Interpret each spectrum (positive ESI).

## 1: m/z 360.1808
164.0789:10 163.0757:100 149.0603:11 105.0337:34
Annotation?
Tentatively Di(propylene glycol) dibenzoate, CC(COCC(C)OC(=O)c1ccccc1)OC(=O)c1ccccc1 (C20H22O5, [M+NH4]+). Estimated probability 0.62. It comes off at 1.0 min.
Candidates for C20H22O5 [M+NH4]+, with the chance of each: Di(propylene glycol) dibenzoate, CC(COCC(C)OC(=O)c1ccccc1)OC(=O)c1ccccc1 (0.62); 2-(2-benzoyloxypropoxy)propyl benzoate, CC(COC(=O)c1ccccc1)OCC(C)OC(=O)c1ccccc1 (0.14); 2-(1-benzoyloxypropan-2-yloxy)propyl benzoate, CC(COC(=O)c1ccccc1)OC(C)COC(=O)c1ccccc1 (0.06); 3-(3-benzoyloxypropoxy)propyl benzoate, O=C(OCCCOCCCOC(=O)c1ccccc1)c1ccccc1 (0.04); other (0.14)
Fragment ions: 105.0337: C7H5O+; 149.0603: C9H9O2+; 163.0757: C10H11O2+

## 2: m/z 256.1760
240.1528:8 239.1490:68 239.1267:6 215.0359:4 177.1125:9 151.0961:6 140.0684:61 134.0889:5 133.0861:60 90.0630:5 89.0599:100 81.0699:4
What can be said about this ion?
Likely pentaethylene glycol, OCCOCCOCCOCCOCCO (C10H22O6, [M+NH4]+). Estimated probability 0.81. It comes off at 1.0 min.
Candidates for C10H22O6 [M+NH4]+, with the chance of each: pentaethylene glycol, OCCOCCOCCOCCOCCO (0.81); other (0.19)
Fragment ions: 81.0699: C6H9+; 89.0599: C4H9O2+ from *CCOCCO; 133.0861: C6H13O3+ from *CCOCCOCCO; 151.0961: C6H15O4+ from *OCCOCCOCCO; 177.1125: C8H17O4+ from *CCOCCOCCOCCO; 239.1490: C10H23O6+ loss of NH3

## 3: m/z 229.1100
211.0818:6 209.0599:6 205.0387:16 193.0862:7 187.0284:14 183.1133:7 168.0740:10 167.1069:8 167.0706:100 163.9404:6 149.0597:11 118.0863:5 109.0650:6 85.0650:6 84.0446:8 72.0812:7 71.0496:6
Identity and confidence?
Small ions: 84.0446 C4H6NO+, 72.0812 C4H10N+. It comes off at 1.0 min.

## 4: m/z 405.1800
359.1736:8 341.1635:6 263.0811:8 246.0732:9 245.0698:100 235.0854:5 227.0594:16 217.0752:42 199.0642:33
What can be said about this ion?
Tentative formulas, best first: C16H29N4O6S+ 0.13. It comes off at 1.0 min.

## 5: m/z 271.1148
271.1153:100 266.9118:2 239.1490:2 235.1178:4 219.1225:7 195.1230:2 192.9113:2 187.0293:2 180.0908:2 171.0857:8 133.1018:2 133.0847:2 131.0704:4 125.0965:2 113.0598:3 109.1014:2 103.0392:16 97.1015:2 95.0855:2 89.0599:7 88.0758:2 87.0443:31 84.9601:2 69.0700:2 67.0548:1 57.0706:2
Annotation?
Best ion formula, uncertain: C11H20NaO6+. Estimated probability 0.51. It comes off at 1.0 min.
Fragment ions: 57.0706: C4H9+; 67.0548: C5H7+; 69.0700: C5H9+; 87.0443: C4H7O2+; 89.0599: C4H9O2+; 95.0855: C7H11+; 97.1015: C7H13+; 103.0392: C4H7O3+; 109.1014: C8H13+; 113.0598: C6H9O2+; 125.0965: C8H13O+; 131.0704: C6H11O3+; 133.1018: C10H13+; 195.1230: C8H19O5+ loss of C3HNaO; 219.1225: C10H19O5+ loss of CHNaO; 235.1178: C10H19O6+ loss of CHNa; 271.1153: precursor

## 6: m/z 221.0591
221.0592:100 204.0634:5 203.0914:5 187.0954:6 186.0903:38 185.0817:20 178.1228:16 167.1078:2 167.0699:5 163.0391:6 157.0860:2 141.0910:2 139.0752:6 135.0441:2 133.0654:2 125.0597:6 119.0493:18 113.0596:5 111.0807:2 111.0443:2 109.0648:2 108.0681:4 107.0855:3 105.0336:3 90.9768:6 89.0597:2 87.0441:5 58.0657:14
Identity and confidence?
Ion formula C10H10ClN4+; adduct and structure open. This scan alone may not settle the call. It comes off at 1.0 min.

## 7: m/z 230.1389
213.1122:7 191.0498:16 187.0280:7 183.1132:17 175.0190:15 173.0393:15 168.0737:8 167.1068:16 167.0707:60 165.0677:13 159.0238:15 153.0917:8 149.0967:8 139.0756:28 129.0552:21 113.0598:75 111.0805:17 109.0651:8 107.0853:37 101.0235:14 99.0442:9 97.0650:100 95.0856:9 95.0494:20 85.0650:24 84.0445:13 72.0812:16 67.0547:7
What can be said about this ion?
Ion C11H20NO4+, likely [M+NH4]+ of C11H16O4; structure open. Estimated probability 0.87. It comes off at 1.0 min.
Fragment ions: 67.0547: C5H7+; 85.0650: C5H9O+; 95.0494: C6H7O+; 95.0856: C7H11+; 97.0650: C6H9O+; 99.0442: C5H7O2+; 101.0235: C4H5O3+; 107.0853: C8H11+; 109.0651: C7H9O+; 111.0805: C7H11O+; 113.0598: C6H9O2+; 129.0552: C6H9O3+; 139.0756: C8H11O2+ loss of C3H9NO2; 149.0967: C10H13O+ loss of CH7NO3; 153.0917: C9H13O2+ loss of C2H7NO2; 167.0707: C9H11O3+ loss of C2H9NO; 167.1068: C10H15O2+ loss of CH5NO2; 213.1122: C11H17O4+ loss of NH3

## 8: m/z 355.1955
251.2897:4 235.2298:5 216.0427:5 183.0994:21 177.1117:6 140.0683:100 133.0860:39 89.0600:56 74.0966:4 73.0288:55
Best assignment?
Best ion formula, uncertain: C15H31O9+. This ion alone may not settle the call. Estimated probability 0.60. It comes off at 1.0 min.
Fragment ions: 73.0288: C3H5O2+; 89.0600: C4H9O2+; 133.0860: C6H13O3+; 177.1117: C8H17O4+

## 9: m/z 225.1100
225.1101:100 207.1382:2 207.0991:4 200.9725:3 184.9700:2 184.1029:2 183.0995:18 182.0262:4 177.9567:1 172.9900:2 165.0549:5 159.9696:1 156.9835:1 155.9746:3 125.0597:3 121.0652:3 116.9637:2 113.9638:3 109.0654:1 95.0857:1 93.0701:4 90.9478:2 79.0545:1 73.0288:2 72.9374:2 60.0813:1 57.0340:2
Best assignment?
Ion C10H18NaO4+, likely [M+Na]+ of C10H18O4; structure open. This scan alone may not settle the call. Estimated probability 0.78. It comes off at 1.0 min.
Fragment ions: 57.0340: C3H5O+; 73.0288: C3H5O2+; 79.0545: C6H7+; 93.0701: C7H9+; 95.0857: C7H11+; 109.0654: C7H9O+; 121.0652: C8H9O+; 125.0597: C7H9O2+; 183.0995: C8H16NaO3+ loss of C2H2O; 207.0991: C10H16NaO3+ loss of H2O; 225.1101: precursor

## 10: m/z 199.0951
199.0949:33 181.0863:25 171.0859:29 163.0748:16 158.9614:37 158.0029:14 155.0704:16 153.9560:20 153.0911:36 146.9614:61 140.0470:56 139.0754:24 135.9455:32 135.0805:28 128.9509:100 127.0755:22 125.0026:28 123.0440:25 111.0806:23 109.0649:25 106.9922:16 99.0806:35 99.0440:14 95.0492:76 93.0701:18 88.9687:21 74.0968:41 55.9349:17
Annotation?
Ion C10H15O4+, likely [M+H]+ of C10H14O4; structure open. Estimated probability 0.96. It comes off at 1.0 min.
Fragment ions: 93.0701: C7H9+; 95.0492: C6H7O+; 99.0440: C5H7O2+; 99.0806: C6H11O+; 109.0649: C7H9O+ loss of C3H6O3; 111.0806: C7H11O+ loss of C3H4O3; 123.0440: C7H7O2+ loss of C3H8O2; 127.0755: C7H11O2+ loss of C3H4O2; 135.0805: C9H11O+ loss of CH2O2 + H2O; 139.0754: C8H11O2+ loss of C2H4O2; 140.0470: C7H8O3+•; 153.0911: C9H13O2+ loss of CH2O2; 155.0704: C8H11O3+ loss of C2H4O; 163.0748: C10H11O2+ loss of 2 H2O; 181.0863: C10H13O3+ loss of H2O; 199.0949: precursor

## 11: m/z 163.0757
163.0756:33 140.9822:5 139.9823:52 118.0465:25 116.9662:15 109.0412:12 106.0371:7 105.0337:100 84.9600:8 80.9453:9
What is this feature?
Ion formula C10H11O2+; adduct and structure open. It comes off at 1.0 min.

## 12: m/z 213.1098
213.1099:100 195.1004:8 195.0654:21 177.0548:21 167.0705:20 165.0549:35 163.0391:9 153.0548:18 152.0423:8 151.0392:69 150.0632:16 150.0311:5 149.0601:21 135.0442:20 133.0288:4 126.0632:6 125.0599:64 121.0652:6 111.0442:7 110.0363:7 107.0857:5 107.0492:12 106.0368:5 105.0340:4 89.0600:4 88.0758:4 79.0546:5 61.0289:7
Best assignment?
Best ion formula, uncertain: C9H18NaO4+. The call may need more than this one scan. Much of the strong signal is not assigned to this ion. It comes off at 1.0 min.

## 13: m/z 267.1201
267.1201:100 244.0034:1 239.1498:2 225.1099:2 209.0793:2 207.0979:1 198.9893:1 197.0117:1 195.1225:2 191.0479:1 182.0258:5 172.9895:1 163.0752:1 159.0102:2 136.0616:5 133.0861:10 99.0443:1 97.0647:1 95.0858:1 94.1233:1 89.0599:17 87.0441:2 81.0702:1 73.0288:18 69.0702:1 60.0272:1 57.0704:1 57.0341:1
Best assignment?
Best ion formula, uncertain: C12H20NaO5+. This scan alone may not settle the call. Estimated probability 0.76. It comes off at 1.0 min.
Fragment ions: 57.0341: C3H5O+; 57.0704: C4H9+; 69.0702: C5H9+; 73.0288: C3H5O2+; 81.0702: C6H9+; 87.0441: C4H7O2+; 89.0599: C4H9O2+; 95.0858: C7H11+; 97.0647: C6H9O+; 99.0443: C5H7O2+; 133.0861: C6H13O3+; 163.0752: C10H11O2+; 195.1225: C8H19O5+ loss of C4HNa; 209.0793: C9H14NaO4+ loss of C3H6O; 225.1099: C10H18NaO4+ loss of C2H2O; 267.1201: precursor

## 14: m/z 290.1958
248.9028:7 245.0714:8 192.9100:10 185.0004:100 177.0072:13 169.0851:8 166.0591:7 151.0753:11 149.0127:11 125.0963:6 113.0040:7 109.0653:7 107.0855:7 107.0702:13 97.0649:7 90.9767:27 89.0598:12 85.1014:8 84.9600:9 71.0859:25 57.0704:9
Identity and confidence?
Ion formula C14H28NO5+; adduct and structure open. This scan alone may not settle the call. Much of the strong signal is not assigned to this ion. It comes off at 1.1 min.

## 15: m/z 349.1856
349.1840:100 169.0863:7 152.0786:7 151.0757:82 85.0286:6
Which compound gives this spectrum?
Best ion formula, uncertain: C14H30NaO8+. This ion alone may not settle the call. Estimated probability 0.61. It comes off at 1.1 min.
Fragment ions: 85.0286: C4H5O2+; 151.0757: C9H11O2+; 169.0863: C9H13O3+; 349.1840: precursor

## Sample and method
Sample origin: Homo sapiens
Acquired on: Q Exactive
Study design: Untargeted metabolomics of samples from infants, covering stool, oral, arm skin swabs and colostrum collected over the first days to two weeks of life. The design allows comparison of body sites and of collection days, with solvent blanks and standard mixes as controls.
Time: day 1
Extract: ethanol-water (9:1)
Material: feces
Method: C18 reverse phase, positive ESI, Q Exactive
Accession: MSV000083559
